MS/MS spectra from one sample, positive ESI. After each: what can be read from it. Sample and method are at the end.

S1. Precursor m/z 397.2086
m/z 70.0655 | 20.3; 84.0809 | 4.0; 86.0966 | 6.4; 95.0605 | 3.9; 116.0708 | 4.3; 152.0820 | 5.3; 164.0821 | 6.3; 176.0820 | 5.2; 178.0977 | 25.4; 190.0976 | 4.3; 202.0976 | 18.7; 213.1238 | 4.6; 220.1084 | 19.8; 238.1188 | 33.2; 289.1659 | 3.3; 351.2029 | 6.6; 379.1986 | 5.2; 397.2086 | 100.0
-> Best ion formula, uncertain: C18H29N4O6+. Observed at 7.8 min.
Assigned peaks: m/z 397.2086 C18H29N4O6+ (precursor); m/z 379.1986 C18H27N4O5+ loss of H2O; m/z 351.2029 C17H27N4O4+ loss of CH2O2; m/z 289.1659 C15H21N4O2+; m/z 238.1188 C11H16N3O3+; m/z 220.1084 C11H14N3O2+; m/z 213.1238 C10H17N2O3+; m/z 202.0976 C11H12N3O+; m/z 190.0976 C10H12N3O+; m/z 178.0977 C9H12N3O+; m/z 176.0820 C9H10N3O+; m/z 164.0821 C8H10N3O+; m/z 152.0820 C7H10N3O+; m/z 116.0708 C5H10NO2+; m/z 95.0605 C5H7N2+; m/z 86.0966 C5H12N+; m/z 84.0809 C5H10N+; m/z 70.0655 C4H8N+

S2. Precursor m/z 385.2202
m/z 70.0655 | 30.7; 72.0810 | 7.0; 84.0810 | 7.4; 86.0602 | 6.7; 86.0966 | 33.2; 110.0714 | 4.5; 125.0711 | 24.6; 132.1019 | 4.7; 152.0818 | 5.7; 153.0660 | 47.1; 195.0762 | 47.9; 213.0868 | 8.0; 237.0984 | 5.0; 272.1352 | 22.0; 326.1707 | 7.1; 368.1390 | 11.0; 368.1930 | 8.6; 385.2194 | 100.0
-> Best ion formula, uncertain: C16H29N6O5+. Observed at 7.5 min.
Assigned peaks: m/z 385.2194 C16H29N6O5+ (precursor); m/z 368.1930 C16H26N5O5+ loss of NH3; m/z 326.1707 C15H24N3O5+ loss of CH5N3; m/z 272.1352 C10H18N5O4+; m/z 237.0984 C10H13N4O3+; m/z 213.0868 C9H13N2O4+; m/z 195.0762 C9H11N2O3+; m/z 153.0660 C7H9N2O2+; m/z 152.0818 C7H10N3O+; m/z 132.1019 C6H14NO2+; m/z 125.0711 C6H9N2O+; m/z 110.0714 C5H8N3+; m/z 86.0966 C5H12N+; m/z 86.0602 C4H8NO+; m/z 84.0810 C5H10N+; m/z 72.0810 C4H10N+; m/z 70.0655 C4H8N+

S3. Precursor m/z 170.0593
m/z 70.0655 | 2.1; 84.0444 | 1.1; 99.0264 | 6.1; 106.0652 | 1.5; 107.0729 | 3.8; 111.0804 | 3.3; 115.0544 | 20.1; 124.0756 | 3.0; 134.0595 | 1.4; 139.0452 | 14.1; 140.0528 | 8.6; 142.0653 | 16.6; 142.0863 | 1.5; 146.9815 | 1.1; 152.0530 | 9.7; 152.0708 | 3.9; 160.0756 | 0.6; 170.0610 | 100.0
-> Ion formula C11H8NO+; adduct and structure open. A better scan would help confirm this. Observed at 7.5 min.

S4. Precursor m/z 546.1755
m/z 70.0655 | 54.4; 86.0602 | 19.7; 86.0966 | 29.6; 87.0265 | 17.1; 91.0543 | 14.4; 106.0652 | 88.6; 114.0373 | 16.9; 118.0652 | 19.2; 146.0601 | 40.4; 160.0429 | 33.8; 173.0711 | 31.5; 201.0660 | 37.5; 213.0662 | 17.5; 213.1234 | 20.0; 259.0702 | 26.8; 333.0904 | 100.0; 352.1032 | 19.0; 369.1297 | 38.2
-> Fragments with one fitting formula: 118.0652 C8H8N+, 106.0652 C7H8N+, 91.0543 C7H7+, 86.0966 C5H12N+, 86.0602 C4H8NO+, 70.0655 C4H8N+. Commonly read as 86.0966 (leucine or isoleucine immonium), 70.0655 (proline immonium), though other structures fit. Observed at 7.9 min.

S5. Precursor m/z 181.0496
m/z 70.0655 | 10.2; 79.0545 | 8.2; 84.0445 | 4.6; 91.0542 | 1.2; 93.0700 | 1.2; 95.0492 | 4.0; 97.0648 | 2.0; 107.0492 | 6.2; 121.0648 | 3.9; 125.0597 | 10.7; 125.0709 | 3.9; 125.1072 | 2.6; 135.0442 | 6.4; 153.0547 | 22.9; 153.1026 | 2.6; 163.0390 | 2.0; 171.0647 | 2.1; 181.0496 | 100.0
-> Precursor loses CO to 153.0547, CH2O2 to 135.0442, C2H2O3 to 107.0492, C3H2O3 to 95.0492. Fragments with one fitting formula: 153.0547 C8H9O3+, 125.0597 C7H9O2+, 121.0648 C8H9O+, 107.0492 C7H7O+, 95.0492 C6H7O+, 93.0700 C7H9+, 91.0542 C7H7+, 79.0545 C6H7+. Observed at 7.2 min.

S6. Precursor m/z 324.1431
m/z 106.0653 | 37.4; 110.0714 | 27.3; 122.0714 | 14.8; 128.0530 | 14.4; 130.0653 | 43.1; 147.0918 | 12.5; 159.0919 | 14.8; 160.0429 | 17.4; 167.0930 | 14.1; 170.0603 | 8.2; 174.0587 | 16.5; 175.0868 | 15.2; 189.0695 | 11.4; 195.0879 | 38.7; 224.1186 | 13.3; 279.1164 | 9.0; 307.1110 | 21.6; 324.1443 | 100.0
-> Fragments with one fitting formula: 167.0930 C7H11N4O+, 159.0919 C10H11N2+, 147.0918 C9H11N2+, 130.0653 C9H8N+, 122.0714 C6H8N3+, 110.0714 C5H8N3+, 106.0653 C7H8N+. Commonly read as 159.0919 (tryptophan immonium), 130.0653 (indole methylene), 110.0714 (histidine immonium), though other structures fit. Observed at 7.4 min.

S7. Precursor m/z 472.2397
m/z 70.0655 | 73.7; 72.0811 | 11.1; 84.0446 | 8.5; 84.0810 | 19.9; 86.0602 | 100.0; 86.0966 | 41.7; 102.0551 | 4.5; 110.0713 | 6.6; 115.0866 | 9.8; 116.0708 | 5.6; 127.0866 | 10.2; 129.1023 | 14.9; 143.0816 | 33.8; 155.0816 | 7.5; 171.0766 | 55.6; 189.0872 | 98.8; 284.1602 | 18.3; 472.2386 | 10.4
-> Ion C20H34N5O8+, likely [M+H]+ of C20H33N5O8; structure open. Class: Polypeptides. A better scan would help confirm this. Observed at 7.4 min.
Assigned peaks: m/z 472.2386 C20H34N5O8+ (precursor); m/z 284.1602 C13H22N3O4+; m/z 189.0872 C7H13N2O4+; m/z 171.0766 C7H11N2O3+; m/z 155.0816 C7H11N2O2+; m/z 143.0816 C6H11N2O2+; m/z 129.1023 C6H13N2O+; m/z 127.0866 C6H11N2O+; m/z 116.0708 C5H10NO2+; m/z 115.0866 C5H11N2O+; m/z 110.0713 C5H8N3+; m/z 102.0551 C4H8NO2+; m/z 86.0966 C5H12N+; m/z 86.0602 C4H8NO+; m/z 84.0810 C5H10N+; m/z 84.0446 C4H6NO+; m/z 72.0811 C4H10N+; m/z 70.0655 C4H8N+

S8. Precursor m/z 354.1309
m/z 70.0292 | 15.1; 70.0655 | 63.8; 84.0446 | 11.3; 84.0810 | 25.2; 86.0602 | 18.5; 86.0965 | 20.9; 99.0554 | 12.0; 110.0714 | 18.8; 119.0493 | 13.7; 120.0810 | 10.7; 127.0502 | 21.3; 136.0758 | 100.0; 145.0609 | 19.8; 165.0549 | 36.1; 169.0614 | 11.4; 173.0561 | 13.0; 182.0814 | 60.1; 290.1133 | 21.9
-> Tentatively Asp-Gly-Tyr, NC(CC(=O)O)C(=O)NCC(=O)NC(Cc1ccc(O)cc1)C(=O)O or a related isomer (C15H19N3O7, [M+H]+). Observed at 7.4 min.
Chance of each structure for C15H19N3O7 [M+H]+: Asp-Gly-Tyr, NC(CC(=O)O)C(=O)NCC(=O)NC(Cc1ccc(O)cc1)C(=O)O: 56%; Gly-Asp-Tyr, NCC(=O)NC(CC(=O)O)C(=O)NC(Cc1ccc(O)cc1)C(=O)O: 4%; other: 40%
Assigned peaks: m/z 290.1133 C14H16N3O4+ loss of CH2O2 + H2O; m/z 182.0814 C9H12NO3+; m/z 173.0561 C6H9N2O4+; m/z 169.0614 C7H9N2O3+; m/z 165.0549 C9H9O3+; m/z 145.0609 C5H9N2O3+; m/z 136.0758 C8H10NO+; m/z 127.0502 C5H7N2O2+; m/z 120.0810 C8H10N+; m/z 119.0493 C8H7O+; m/z 110.0714 C5H8N3+; m/z 99.0554 C4H7N2O+; m/z 86.0965 C5H12N+; m/z 86.0602 C4H8NO+; m/z 84.0810 C5H10N+; m/z 84.0446 C4H6NO+; m/z 70.0655 C4H8N+; m/z 70.0292 C3H4NO+

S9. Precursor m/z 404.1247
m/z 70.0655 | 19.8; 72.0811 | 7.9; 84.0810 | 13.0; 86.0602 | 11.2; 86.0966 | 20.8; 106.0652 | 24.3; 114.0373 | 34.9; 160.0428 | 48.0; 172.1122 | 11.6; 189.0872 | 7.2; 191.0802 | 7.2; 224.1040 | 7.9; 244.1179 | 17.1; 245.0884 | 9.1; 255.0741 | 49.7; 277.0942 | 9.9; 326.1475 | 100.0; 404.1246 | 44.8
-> Ion C17H23N3NaO5S+, likely [M+Na]+ of C17H23N3O5S; structure open. Class: Carboxylic acids and derivatives. This ion alone may not settle the call. Observed at 8.0 min.
Assigned peaks: m/z 404.1246 C17H23N3NaO5S+ (precursor); m/z 326.1475 C16H21N3NaO3+ loss of CH2O2S; m/z 255.0741 C12H12N2NaO3+; m/z 244.1179 C11H18NO5+; m/z 189.0872 C7H13N2O4+; m/z 172.1122 C12H14N+; m/z 160.0428 C6H10NO2S+; m/z 114.0373 C5H8NS+; m/z 106.0652 C7H8N+; m/z 86.0966 C5H12N+; m/z 86.0602 C4H8NO+; m/z 84.0810 C5H10N+; m/z 72.0811 C4H10N+; m/z 70.0655 C4H8N+

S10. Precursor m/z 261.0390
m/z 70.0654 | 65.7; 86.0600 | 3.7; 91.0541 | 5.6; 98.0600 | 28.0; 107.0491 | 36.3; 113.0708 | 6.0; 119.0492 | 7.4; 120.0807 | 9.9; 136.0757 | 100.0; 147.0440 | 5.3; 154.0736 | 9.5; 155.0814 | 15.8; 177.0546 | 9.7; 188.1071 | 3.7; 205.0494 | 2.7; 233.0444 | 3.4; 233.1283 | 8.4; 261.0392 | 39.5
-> Fragments with one fitting formula: 113.0708 C5H9N2O+, 107.0491 C7H7O+, 98.0600 C5H8NO+, 91.0541 C7H7+, 70.0654 C4H8N+. Commonly read as 70.0654 (proline immonium), though other structures fit. Observed at 8.1 min.

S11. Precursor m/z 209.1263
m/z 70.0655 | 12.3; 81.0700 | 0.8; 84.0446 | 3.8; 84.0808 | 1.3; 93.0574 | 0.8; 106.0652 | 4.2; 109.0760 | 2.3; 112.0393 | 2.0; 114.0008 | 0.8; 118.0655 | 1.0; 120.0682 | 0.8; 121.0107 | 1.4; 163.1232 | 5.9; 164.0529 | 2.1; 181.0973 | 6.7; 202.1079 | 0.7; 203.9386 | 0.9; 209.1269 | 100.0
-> Ion C9H18N2NaO2+, likely [M+Na]+ of C9H18N2O2; structure open. This ion alone may not settle the call. Observed at 7.7 min.
Assigned peaks: m/z 209.1269 C9H18N2NaO2+ (precursor); m/z 118.0655 C8H8N+ loss of CH10NNaO2; m/z 112.0393 C5H6NO2+ loss of C4H12NNa; m/z 109.0760 C6H9N2+; m/z 106.0652 C7H8N+; m/z 84.0808 C5H10N+; m/z 84.0446 C4H6NO+; m/z 81.0700 C6H9+; m/z 70.0655 C4H8N+

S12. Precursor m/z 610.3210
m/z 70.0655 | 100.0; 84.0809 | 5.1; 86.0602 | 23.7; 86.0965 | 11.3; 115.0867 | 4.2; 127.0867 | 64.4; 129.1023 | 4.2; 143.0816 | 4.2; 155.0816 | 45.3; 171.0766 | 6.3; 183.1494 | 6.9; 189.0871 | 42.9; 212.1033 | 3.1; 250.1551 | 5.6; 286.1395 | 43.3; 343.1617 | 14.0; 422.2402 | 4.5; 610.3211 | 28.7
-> Ion C27H44N7O9+, likely [M+H]+ of C27H43N7O9; structure open. Observed at 7.6 min.
Chance of each structure for C27H43N7O9 [M+H]+: CC(C)CC(NC(=O)C1CCCN1C(=O)CNC(=O)C1CC(O)CN1C(=O)C1CCCN1C(=O)CN)C(=O)NCC(=O)O (in silico): 18%; other: 82%
Assigned peaks: m/z 610.3211 C27H44N7O9+ (precursor); m/z 343.1617 C14H23N4O6+; m/z 286.1395 C12H20N3O5+; m/z 250.1551 C13H20N3O2+; m/z 189.0871 C7H13N2O4+; m/z 183.1494 C10H19N2O+; m/z 171.0766 C7H11N2O3+; m/z 155.0816 C7H11N2O2+; m/z 143.0816 C6H11N2O2+; m/z 129.1023 C6H13N2O+; m/z 127.0867 C6H11N2O+; m/z 115.0867 C5H11N2O+; m/z 86.0965 C5H12N+; m/z 86.0602 C4H8NO+; m/z 84.0809 C5H10N+; m/z 70.0655 C4H8N+

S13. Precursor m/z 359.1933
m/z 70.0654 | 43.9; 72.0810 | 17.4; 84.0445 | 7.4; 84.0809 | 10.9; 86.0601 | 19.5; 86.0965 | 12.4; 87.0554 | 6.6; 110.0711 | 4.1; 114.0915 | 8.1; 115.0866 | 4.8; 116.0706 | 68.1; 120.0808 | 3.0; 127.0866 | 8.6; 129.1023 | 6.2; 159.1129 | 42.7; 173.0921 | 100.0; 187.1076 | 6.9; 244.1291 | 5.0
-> Fragments with one fitting formula: 173.0921 C7H13N2O3+, 159.1129 C7H15N2O2+, 129.1023 C6H13N2O+, 127.0866 C6H11N2O+, 116.0706 C5H10NO2+, 114.0915 C6H12NO+, 87.0554 C3H7N2O+, 86.0965 C5H12N+, 86.0601 C4H8NO+, 84.0809 C5H10N+, 84.0445 C4H6NO+, 72.0810 C4H10N+, 70.0654 C4H8N+. Commonly read as 70.0654 (proline immonium), though other structures fit. Ranked ion formulas (unconfirmed): C15H27N4O6+ (score 0.09, explains 100%). Observed at 7.3 min.

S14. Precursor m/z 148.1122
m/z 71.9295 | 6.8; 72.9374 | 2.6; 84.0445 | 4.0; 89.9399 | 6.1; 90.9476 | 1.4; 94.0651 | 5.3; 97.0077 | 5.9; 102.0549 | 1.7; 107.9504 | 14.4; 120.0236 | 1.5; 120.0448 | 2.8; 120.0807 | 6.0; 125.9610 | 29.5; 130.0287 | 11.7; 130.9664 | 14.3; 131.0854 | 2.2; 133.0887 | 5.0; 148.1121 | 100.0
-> Best ion formula, uncertain: C10H14N+. May be an in-source fragment. Observed at 7.2 min.

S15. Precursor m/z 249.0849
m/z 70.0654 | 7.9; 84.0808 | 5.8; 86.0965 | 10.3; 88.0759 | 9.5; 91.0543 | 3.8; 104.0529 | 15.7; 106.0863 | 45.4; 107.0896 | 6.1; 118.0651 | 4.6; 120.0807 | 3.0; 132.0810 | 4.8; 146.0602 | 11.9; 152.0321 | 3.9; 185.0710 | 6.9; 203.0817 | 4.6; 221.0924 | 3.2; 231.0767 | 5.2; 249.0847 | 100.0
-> Tentatively PyroGlu-Pro, O=C1CCC(C(=O)N2CCCC2C(=O)O)N1 or a related isomer (C10H14N2O4, [M+Na]+). Class: Carboxylic acids and derivatives. This ion alone may not settle the call. Observed at 7.8 min.
Assigned peaks: m/z 249.0847 C10H14N2NaO4+ (precursor); m/z 152.0321 C5H7NNaO3+ loss of C5H7NO; m/z 146.0602 C9H8NO+; m/z 132.0810 C9H10N+; m/z 120.0807 C8H10N+; m/z 118.0651 C8H8N+; m/z 106.0863 C4H12NO2+; m/z 91.0543 C7H7+; m/z 88.0759 C4H10NO+; m/z 86.0965 C5H12N+; m/z 84.0808 C5H10N+; m/z 70.0654 C4H8N+

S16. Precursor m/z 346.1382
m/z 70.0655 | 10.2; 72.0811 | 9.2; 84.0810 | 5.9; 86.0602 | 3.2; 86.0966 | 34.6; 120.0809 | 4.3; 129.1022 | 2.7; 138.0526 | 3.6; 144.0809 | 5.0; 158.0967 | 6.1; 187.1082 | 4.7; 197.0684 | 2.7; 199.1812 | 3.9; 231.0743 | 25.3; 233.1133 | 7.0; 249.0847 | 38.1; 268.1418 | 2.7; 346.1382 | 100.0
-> Fragments with one fitting formula: 158.0967 C11H12N+, 144.0809 C10H10N+, 129.1022 C6H13N2O+, 120.0809 C8H10N+, 86.0966 C5H12N+, 86.0602 C4H8NO+, 84.0810 C5H10N+, 72.0811 C4H10N+, 70.0655 C4H8N+. Commonly read as 86.0966 (leucine or isoleucine immonium), 84.0810 (lysine or pipecolate immonium), 70.0655 (proline immonium), though other structures fit. Observed at 7.8 min.

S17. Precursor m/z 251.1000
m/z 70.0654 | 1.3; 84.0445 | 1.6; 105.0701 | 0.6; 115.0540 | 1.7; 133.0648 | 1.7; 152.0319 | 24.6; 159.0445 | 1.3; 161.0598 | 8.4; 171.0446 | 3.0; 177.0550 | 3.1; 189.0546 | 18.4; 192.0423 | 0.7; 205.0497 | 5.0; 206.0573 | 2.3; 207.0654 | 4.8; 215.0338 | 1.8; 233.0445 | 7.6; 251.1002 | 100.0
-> Ion formula C10H16N2NaO4+; adduct and structure open. This ion alone may not settle the call. Observed at 8.0 min.

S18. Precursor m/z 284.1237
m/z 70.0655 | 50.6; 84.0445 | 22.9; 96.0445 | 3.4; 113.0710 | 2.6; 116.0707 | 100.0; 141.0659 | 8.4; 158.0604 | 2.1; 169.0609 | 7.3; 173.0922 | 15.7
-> Tentatively O=C1CCC(C(=O)NCC(=O)N2CCCC2C(=O)O)N1 or a related isomer (C12H17N3O5, [M+H]+). Observed at 7.6 min.
Chance of each structure for C12H17N3O5 [M+H]+: O=C1CCC(C(=O)NCC(=O)N2CCCC2C(=O)O)N1: 64%; Cyclopetide 2, O=C(O)CCC1N=C(O)C2CCCN2C(=O)CN=C1O: 5%; other: 31%
Assigned peaks: m/z 173.0922 C7H13N2O3+; m/z 169.0609 C7H9N2O3+; m/z 141.0659 C6H9N2O2+; m/z 116.0707 C5H10NO2+; m/z 84.0445 C4H6NO+; m/z 70.0655 C4H8N+

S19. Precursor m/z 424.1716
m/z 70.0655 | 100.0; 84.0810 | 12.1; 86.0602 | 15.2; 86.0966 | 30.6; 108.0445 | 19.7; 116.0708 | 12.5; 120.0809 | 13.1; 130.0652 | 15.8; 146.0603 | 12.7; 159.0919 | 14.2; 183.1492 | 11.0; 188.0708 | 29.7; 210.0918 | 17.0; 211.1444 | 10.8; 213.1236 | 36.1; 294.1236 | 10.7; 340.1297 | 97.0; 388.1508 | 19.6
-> Best ion formula, uncertain: C19H26N3O8+. Observed at 7.7 min.
Assigned peaks: m/z 388.1508 C19H22N3O6+ loss of 2 H2O; m/z 340.1297 C18H18N3O4+ loss of CH8O4; m/z 294.1236 C17H16N3O2+; m/z 213.1236 C10H17N2O3+; m/z 211.1444 C11H19N2O2+; m/z 210.0918 C14H12NO+; m/z 188.0708 C11H10NO2+; m/z 183.1492 C10H19N2O+; m/z 159.0919 C10H11N2+; m/z 146.0603 C9H8NO+; m/z 130.0652 C9H8N+; m/z 120.0809 C8H10N+; m/z 116.0708 C5H10NO2+; m/z 108.0445 C6H6NO+; m/z 86.0966 C5H12N+; m/z 86.0602 C4H8NO+; m/z 84.0810 C5H10N+; m/z 70.0655 C4H8N+

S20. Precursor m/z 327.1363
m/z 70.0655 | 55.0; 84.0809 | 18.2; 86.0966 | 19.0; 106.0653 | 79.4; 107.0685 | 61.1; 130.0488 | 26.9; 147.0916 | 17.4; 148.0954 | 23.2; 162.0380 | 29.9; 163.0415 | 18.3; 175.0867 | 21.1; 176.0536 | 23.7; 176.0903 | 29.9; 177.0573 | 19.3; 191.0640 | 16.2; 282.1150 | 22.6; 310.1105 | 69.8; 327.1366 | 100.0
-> Precursor loses NH3 to 310.1105, CH3NO to 282.1150. Fragments with one fitting formula: 147.0916 C9H11N2+, 106.0653 C7H8N+, 86.0966 C5H12N+, 84.0809 C5H10N+, 70.0655 C4H8N+. Commonly read as 86.0966 (leucine or isoleucine immonium), 84.0809 (lysine or pipecolate immonium), 70.0655 (proline immonium), though other structures fit. Observed at 7.6 min.

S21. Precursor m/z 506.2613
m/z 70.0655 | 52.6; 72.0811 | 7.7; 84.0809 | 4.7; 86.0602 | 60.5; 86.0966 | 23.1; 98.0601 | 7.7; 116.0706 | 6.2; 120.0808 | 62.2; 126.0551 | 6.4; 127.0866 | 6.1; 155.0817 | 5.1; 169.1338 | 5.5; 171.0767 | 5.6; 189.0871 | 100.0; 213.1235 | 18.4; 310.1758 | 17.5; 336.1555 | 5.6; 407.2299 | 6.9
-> Best ion formula, uncertain: C24H36N5O7+. Observed at 7.9 min.
Assigned peaks: m/z 407.2299 C20H31N4O5+ loss of C4H5NO2; m/z 336.1555 C16H22N3O5+; m/z 310.1758 C15H24N3O4+; m/z 213.1235 C10H17N2O3+; m/z 189.0871 C7H13N2O4+; m/z 171.0767 C7H11N2O3+; m/z 169.1338 C9H17N2O+; m/z 155.0817 C7H11N2O2+; m/z 127.0866 C6H11N2O+; m/z 126.0551 C6H8NO2+; m/z 120.0808 C8H10N+; m/z 116.0706 C5H10NO2+; m/z 98.0601 C5H8NO+; m/z 86.0966 C5H12N+; m/z 86.0602 C4H8NO+; m/z 84.0809 C5H10N+; m/z 72.0811 C4H10N+; m/z 70.0655 C4H8N+

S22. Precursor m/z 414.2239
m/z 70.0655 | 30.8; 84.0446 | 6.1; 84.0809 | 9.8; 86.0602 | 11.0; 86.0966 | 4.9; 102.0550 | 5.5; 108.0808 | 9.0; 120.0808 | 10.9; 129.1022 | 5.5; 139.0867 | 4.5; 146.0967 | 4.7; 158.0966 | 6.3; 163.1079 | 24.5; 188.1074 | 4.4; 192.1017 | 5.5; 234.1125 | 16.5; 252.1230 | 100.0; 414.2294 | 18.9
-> Best ion formula, uncertain: C19H32N3O7+. Observed at 7.2 min.
Assigned peaks: m/z 252.1230 C13H18NO4+; m/z 234.1125 C13H16NO3+; m/z 192.1017 C11H14NO2+; m/z 188.1074 C12H14NO+; m/z 163.1079 C6H15N2O3+; m/z 158.0966 C11H12N+; m/z 146.0967 C10H12N+; m/z 139.0867 C7H11N2O+; m/z 129.1022 C6H13N2O+; m/z 120.0808 C8H10N+; m/z 108.0808 C7H10N+; m/z 102.0550 C4H8NO2+; m/z 86.0966 C5H12N+; m/z 86.0602 C4H8NO+; m/z 84.0809 C5H10N+; m/z 84.0446 C4H6NO+; m/z 70.0655 C4H8N+

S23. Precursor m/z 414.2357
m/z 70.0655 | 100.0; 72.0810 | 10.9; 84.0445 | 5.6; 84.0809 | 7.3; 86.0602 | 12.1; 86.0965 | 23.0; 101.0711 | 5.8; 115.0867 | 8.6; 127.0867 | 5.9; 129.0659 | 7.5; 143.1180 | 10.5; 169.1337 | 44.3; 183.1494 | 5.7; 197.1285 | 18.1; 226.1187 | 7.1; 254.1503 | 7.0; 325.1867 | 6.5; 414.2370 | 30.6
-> Ion C18H32N5O6+, likely [M+H]+ of C18H31N5O6; structure open. A better scan would help confirm this. Observed at 7.5 min.
Chance of each structure for C18H31N5O6 [M+H]+: CCC(C)C(N)C(=O)NCC(=O)N1CCCC1C(=O)NC(C)C(=O)NCC(=O)O (in silico): 14%; other: 86%
Assigned peaks: m/z 414.2370 C18H32N5O6+ (precursor); m/z 325.1867 C15H25N4O4+ loss of C3H7NO2; m/z 254.1503 C12H20N3O3+; m/z 226.1187 C10H16N3O3+; m/z 197.1285 C10H17N2O2+; m/z 183.1494 C10H19N2O+; m/z 169.1337 C9H17N2O+; m/z 143.1180 C7H15N2O+; m/z 129.0659 C5H9N2O2+; m/z 127.0867 C6H11N2O+; m/z 115.0867 C5H11N2O+; m/z 101.0711 C4H9N2O+; m/z 86.0965 C5H12N+; m/z 86.0602 C4H8NO+; m/z 84.0809 C5H10N+; m/z 84.0445 C4H6NO+; m/z 72.0810 C4H10N+; m/z 70.0655 C4H8N+

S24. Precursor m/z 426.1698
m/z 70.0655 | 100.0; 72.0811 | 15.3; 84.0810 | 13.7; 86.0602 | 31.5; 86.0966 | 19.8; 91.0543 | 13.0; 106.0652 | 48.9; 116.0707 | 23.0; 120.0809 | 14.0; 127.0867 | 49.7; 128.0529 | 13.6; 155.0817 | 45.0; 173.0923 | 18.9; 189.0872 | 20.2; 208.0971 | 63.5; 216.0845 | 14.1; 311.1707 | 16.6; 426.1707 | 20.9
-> Fragments with one fitting formula: 173.0923 C7H13N2O3+, 155.0817 C7H11N2O2+, 127.0867 C6H11N2O+, 120.0809 C8H10N+, 116.0707 C5H10NO2+, 106.0652 C7H8N+, 91.0543 C7H7+, 86.0966 C5H12N+, 86.0602 C4H8NO+, 84.0810 C5H10N+, 72.0811 C4H10N+, 70.0655 C4H8N+. Commonly read as 86.0966 (leucine or isoleucine immonium), 70.0655 (proline immonium), though other structures fit. Ranked ion formulas (unconfirmed): C19H28N3O6S+ (score 0.30, explains 96%). Observed at 7.6 min.

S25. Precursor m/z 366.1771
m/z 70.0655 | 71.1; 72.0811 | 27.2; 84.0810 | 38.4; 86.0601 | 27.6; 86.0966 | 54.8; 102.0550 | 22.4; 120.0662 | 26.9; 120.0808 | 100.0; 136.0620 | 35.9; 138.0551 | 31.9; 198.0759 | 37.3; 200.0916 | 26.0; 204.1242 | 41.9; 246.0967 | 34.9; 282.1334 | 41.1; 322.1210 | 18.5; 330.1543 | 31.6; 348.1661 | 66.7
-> Best ion formula, uncertain: C16H24N5O5+. Observed at 7.8 min.
Assigned peaks: m/z 348.1661 C16H22N5O4+ loss of H2O; m/z 282.1334 C14H20NO5+ loss of C2H4N4; m/z 246.0967 C8H14N4O5+•; m/z 204.1242 C10H14N5+; m/z 200.0916 C9H14NO4+; m/z 198.0759 C9H12NO4+; m/z 138.0551 C7H8NO2+; m/z 136.0620 C5H6N5+; m/z 120.0808 C8H10N+; m/z 120.0662 C4H10NO3+; m/z 102.0550 C4H8NO2+; m/z 86.0966 C5H12N+; m/z 86.0601 C4H8NO+; m/z 84.0810 C5H10N+; m/z 72.0811 C4H10N+; m/z 70.0655 C4H8N+

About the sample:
Species: Ampelomyces
Instrument: Q Exactive
This injection: material: fungal Filtrate; method: Scherzo column, positive ESI, Q Exactive; time: 1 month; extract: methanol-water (1:1)
Project: Tomato Endophyte Positive Mode
Tags: Tomato, Endophyte
Repository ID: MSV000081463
